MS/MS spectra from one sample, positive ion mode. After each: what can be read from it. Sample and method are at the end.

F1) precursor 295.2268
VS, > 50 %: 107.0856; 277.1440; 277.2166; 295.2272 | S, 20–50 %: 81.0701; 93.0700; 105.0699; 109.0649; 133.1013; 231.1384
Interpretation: Likely formula C18H30O3 ([M+H]+, ion C18H31O3+). tR 7.2 min.
Annotated peaks: 81.0701 = C6H9+ | 93.0700 = C7H9+ | 105.0699 = C8H9+ (loss of C10H22O3) | 107.0856 = C8H11+ (loss of C10H20O3) | 109.0649 = C7H9O+ (loss of C11H22O2) | 133.1013 = C10H13+ (loss of C8H18O3) | 277.2166 = C18H29O2+ (loss of H2O) | 295.2272 = C18H31O3+ (precursor)

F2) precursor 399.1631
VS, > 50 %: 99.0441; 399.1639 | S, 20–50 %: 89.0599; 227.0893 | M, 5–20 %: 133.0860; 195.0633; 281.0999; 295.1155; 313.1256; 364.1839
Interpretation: Likely formula C17H28O9 ([M+Na]+, ion C17H28NaO9+). This scan alone may not settle the call. tR 7.0 min.
Annotated peaks: 89.0599 = C4H9O2+ | 99.0441 = C5H7O2+ | 133.0860 = C6H13O3+ | 195.0633 = C8H12NaO4+ | 227.0893 = C9H16NaO5+ (loss of C8H12O4) | 281.0999 = C12H18NaO6+ (loss of C5H10O3) | 295.1155 = C13H20NaO6+ (loss of C4H8O3) | 313.1256 = C13H22NaO7+ (loss of C4H6O2) | 399.1639 = C17H28NaO9+ (precursor)

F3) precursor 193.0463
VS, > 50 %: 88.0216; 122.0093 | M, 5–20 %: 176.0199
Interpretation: [M+H]+ of C6H12N2OS2, probably (3-amino-3-oxopropyl) N,N-dimethylcarbamodithioate, CN(C)C(=S)SCCC(N)=O. tR 4.0 min.
Annotated peaks: 88.0216 = C3H6NS+ (loss of C3H7NOS) | 122.0093 = C3H8NS2+ (loss of C3H5NO) | 176.0199 = C6H10NOS2+ (loss of NH3)
Ranked candidates for C6H12N2OS2 [M+H]+: (3-amino-3-oxopropyl) N,N-dimethylcarbamodithioate, CN(C)C(=S)SCCC(N)=O (72%) | something else (28%)

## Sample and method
Source given for the study: environmental samples
Instrument: Q Exactive
Study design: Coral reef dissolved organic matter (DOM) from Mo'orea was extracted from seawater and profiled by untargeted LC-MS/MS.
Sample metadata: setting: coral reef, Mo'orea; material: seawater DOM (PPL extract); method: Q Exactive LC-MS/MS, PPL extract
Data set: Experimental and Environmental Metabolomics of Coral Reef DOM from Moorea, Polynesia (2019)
